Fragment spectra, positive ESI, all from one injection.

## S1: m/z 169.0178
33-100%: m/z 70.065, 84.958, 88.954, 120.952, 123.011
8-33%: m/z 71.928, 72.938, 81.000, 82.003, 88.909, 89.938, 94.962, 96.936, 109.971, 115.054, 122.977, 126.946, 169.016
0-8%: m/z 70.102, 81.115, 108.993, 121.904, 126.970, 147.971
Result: Mass differences fit C2H6O to 122.977. Eluted at 416 s.

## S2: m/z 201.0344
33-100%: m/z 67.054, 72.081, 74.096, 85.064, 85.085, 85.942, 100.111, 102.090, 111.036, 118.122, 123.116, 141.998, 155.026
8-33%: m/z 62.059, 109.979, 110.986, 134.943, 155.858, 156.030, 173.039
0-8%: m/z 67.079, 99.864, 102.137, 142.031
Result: Mass differences fit CO to 173.039. By mass alone: 67.054 C5H7+. Eluted at 419 s.

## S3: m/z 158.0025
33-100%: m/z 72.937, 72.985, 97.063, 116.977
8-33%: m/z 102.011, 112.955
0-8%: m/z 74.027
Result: Likely inorganic or metal-containing ion. Estimated probability 0.80. Eluted at 413 s.

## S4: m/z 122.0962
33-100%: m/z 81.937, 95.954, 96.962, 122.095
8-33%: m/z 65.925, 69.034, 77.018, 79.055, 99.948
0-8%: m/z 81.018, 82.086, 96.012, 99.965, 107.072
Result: Best ion formula, uncertain: C8H12N+. Much of the strong signal is not assigned to this ion. Eluted at 421 s.

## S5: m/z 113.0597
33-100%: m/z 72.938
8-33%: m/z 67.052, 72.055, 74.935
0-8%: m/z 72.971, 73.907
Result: C6H9O2+; most likely C6H8O2 as [M+H]+. No structure assigned. Much of the strong signal is not assigned to this ion. Eluted at 415 s.

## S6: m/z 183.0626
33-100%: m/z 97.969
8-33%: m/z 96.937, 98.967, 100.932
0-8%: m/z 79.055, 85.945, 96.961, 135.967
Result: Likely inorganic or metal-containing ion. Estimated probability 0.80. Eluted at 426 s.

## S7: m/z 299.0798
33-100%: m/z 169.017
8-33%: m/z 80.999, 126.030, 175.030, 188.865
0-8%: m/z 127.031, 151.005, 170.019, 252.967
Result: Ranked ion formulas (unconfirmed): C11H15N4O4S+, score 0.12. Eluted at 418 s.

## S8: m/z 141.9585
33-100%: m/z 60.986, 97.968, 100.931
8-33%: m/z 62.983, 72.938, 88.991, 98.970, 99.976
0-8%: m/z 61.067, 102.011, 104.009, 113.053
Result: Likely inorganic or metal-containing ion. Estimated probability 0.80. Eluted at 423 s.

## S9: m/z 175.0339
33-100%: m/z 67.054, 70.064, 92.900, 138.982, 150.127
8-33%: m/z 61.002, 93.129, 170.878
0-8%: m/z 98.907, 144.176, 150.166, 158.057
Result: Unassigned. Eluted at 415 s.

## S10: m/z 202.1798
33-100%: m/z 62.059 [C2H8NO+], 71.048 [C4H7O+], 81.069 [C6H9+], 102.092 [C5H12NO+], 103.096, 176.984
8-33%: m/z 69.069 [C5H9+], 84.071, 94.966, 108.989
0-8%: m/z 62.082, 147.992
Result: C11H24NO2+; most likely C11H23NO2 as [M+H]+. No structure assigned. Estimated probability 0.75. Eluted at 410 s.
Candidates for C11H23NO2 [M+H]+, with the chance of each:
4-Hydroxy-1-(2-hydroxyethyl)-2,2,6,6-tetramethylpiperidine, CC1(C)CC(O)CC(C)(C)N1CCO (18%)
N-(2-hydroxyethyl)nonanamide, CCCCCCCCC(=O)NCCO (10%)
something else (72%)

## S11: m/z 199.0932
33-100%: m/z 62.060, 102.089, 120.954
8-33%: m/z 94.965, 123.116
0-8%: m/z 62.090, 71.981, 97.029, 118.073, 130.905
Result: By mass alone: 62.060 C2H8NO+. Eluted at 411 s.

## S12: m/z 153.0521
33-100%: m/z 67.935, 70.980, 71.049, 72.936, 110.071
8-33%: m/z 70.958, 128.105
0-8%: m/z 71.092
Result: Best ion formula, uncertain: C6H10NaO3+. Much of the strong signal is not assigned to this ion. Eluted at 410 s.

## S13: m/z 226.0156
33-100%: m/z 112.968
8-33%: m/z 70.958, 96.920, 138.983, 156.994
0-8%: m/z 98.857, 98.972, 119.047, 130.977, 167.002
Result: Likely inorganic or metal-containing ion. This scan alone may not settle the call. Estimated probability 0.78. Eluted at 416 s.

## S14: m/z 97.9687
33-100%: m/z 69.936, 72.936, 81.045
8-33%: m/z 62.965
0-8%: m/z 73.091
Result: Likely inorganic or metal-containing ion. Estimated probability 0.80. Eluted at 429 s.

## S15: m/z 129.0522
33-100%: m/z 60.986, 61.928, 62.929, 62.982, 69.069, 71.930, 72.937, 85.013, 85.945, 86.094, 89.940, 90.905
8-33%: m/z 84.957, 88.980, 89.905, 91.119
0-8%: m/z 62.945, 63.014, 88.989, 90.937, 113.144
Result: Likely inorganic or metal-containing ion. This scan alone may not settle the call. Estimated probability 0.78. Eluted at 407 s.

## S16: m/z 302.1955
33-100%: m/z 102.091 [C5H12NO+], 123.117 [C9H15+], 175.034
8-33%: m/z 81.070 [C6H9+], 93.071, 95.085 [C7H11+], 128.106 [C7H14NO+], 173.056, 285.178
0-8%: m/z 123.010, 164.929, 172.012, 202.104, 224.862, 302.197 [C15H28NO5+ precursor]
Result: C15H28NO5+; most likely C15H27NO5 as [M+H]+. No structure assigned. Estimated probability 0.70. Eluted at 423 s.

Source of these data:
Organism: Homo sapiens
Acquired on: 6540 Q-TOF LC/MS
Run details: material: MAIT cells (CD161+ TCR Va7.2+), intracellular extract; treatment: anti-CD3/CD28 antibodies; time: 16 h
Dataset: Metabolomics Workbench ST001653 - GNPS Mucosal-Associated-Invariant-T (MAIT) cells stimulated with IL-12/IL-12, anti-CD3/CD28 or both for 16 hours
